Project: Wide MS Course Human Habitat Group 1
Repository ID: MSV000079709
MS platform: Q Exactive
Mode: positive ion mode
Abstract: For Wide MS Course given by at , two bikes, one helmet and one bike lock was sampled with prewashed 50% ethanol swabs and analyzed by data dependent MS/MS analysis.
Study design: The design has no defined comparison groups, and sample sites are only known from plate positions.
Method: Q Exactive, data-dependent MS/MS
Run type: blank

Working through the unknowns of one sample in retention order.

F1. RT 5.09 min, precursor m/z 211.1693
81.070 395 C6H9+
83.086 371 C6H11+
85.029 997 C4H5O2+
95.086 707 C7H11+
97.065 380 C6H9O+
97.102 386 C7H13+
99.044 330 C5H7O2+
105.034 568
109.102 469 C8H13+
115.112 455 C7H15O+ (loss of C6H8O)
123.119 236
149.060 999
193.162 379
211.169 937 precursor
Result: Likely formula C13H22O2 ([M+H]+, ion C13H23O2+).

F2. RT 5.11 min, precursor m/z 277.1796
80.949 44
81.071 120 C6H9+
95.087 88
107.087 42 C8H11+
109.103 100
147.044 790 C9H7O2+
148.048 85
149.023 589 C8H5O3+
165.055 999 C9H9O3+
166.060 93
203.106 169
221.117 588
222.123 72
259.174 113
Result: Tentative composition C17H25O3+. May be an in-source fragment.

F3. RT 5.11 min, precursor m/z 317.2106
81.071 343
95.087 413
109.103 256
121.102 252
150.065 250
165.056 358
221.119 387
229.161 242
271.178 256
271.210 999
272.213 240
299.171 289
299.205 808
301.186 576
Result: By mass alone: 121.102 C9H13+.

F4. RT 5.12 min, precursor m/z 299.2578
81.070 514 C6H9+
83.086 846 C6H11+
95.086 592 C7H11+
97.102 999 C7H13+
104.071 683
109.103 489
111.117 534 C8H15+
121.101 300 C9H13+
133.101 306 C10H13+
135.119 247
147.117 293 C11H15+
161.135 244
245.226 465
263.236 487
Result: Likely formula C18H34O3 ([M+H]+, ion C18H35O3+).
Structure candidates for C18H34O3 [M+H]+, most likely first: 30% FA 18:1+1O, CCCCCCCCC1OC1CCCCCCCC(=O)O | 5% 10-Oxooctadecanoic acid, CCCCCCCCC(=O)CCCCCCCCC(=O)O | 4% 12-Oxooctadecanoic acid, CCCCCCC(=O)CCCCCCCCCCC(=O)O | 61% none of these

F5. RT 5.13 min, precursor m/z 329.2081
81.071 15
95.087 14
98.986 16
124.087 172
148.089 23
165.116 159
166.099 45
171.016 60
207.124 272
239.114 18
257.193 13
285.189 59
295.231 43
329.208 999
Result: By mass alone: 124.087 C6H10N3+, 81.071 C6H9+.

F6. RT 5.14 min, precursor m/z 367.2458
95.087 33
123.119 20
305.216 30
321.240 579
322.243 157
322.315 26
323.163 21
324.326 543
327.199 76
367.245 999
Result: Tentative composition C19H36NaO5+. Another ion of the same compound would help confirm this.

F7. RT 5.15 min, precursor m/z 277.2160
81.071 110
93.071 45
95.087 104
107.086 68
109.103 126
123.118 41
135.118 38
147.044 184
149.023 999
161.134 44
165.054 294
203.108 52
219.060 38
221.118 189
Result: Ion formula C18H29O2+; adduct and structure open. Another ion of the same compound would help confirm this. Much of the strong signal is not assigned to this ion.

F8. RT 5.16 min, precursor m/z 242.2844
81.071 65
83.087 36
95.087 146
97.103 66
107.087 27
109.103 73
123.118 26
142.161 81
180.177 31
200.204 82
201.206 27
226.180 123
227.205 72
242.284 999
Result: Tentative composition C16H36N+. A better scan would help confirm this.

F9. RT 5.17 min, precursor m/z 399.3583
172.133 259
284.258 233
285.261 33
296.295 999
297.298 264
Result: Ion formula C23H47N2O3+; adduct and structure open. A better scan would help confirm this.

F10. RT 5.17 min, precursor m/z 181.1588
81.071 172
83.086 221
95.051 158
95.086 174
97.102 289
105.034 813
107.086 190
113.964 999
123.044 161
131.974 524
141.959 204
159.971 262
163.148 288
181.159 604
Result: Ion formula C12H21O+; adduct and structure open. Much of the strong signal is not assigned to this ion.

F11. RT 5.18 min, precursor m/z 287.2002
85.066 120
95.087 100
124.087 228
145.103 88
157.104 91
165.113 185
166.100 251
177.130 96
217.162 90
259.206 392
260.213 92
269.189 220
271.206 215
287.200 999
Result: Precursor loses CO to 259.206. By mass alone: 124.087 C6H10N3+.

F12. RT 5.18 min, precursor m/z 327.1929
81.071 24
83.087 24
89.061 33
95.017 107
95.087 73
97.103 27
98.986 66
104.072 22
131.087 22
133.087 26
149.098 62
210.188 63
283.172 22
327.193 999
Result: Ion formula C19H28NaO3+; adduct and structure open. Another ion of the same compound would help confirm this.

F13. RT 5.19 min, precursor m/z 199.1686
81.070 254 C6H9+
83.086 915 C6H11+
93.071 195 C7H9+
95.086 287 C7H11+
97.102 999 C7H13+
100.076 325
101.060 306 C5H9O2+ (loss of C7H14)
107.086 344 C8H11+ (loss of C4H12O2)
111.118 296
121.101 237 C9H13+ (loss of C3H10O2)
125.096 240 C8H13O+ (loss of C4H10O)
140.049 235
163.148 556 C12H19+ (loss of 2 H2O)
181.159 394 C12H21O+ (loss of H2O)
Result: Likely formula C12H22O2 ([M+H]+, ion C12H23O2+).

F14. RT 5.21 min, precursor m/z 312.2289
98.985 999 H4O4P+
155.047 200 C4H12O4P+
211.109 122
267.172 102 C12H28O4P+ (loss of C2H7N)
268.304 31
Result: Likely formula C14H31O4P ([M+NH4]+, ion C14H35NO4P+). Likely class: Organic phosphoric acids and derivatives.
Structure candidates for C14H31O4P [M+NH4]+, most likely first: 11% dibutyl hexyl phosphate, CCCCCCOP(=O)(OCCCC)OCCCC | 4% butyl ethyl octyl phosphate, CCCCCCCCOP(=O)(OCC)OCCCC | 85% none of these

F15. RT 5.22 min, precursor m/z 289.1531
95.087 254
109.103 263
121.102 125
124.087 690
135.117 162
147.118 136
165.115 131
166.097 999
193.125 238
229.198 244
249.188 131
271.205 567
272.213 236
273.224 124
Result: By mass alone: 147.118 C11H15+, 135.117 C10H15+, 124.087 C6H10N3+.
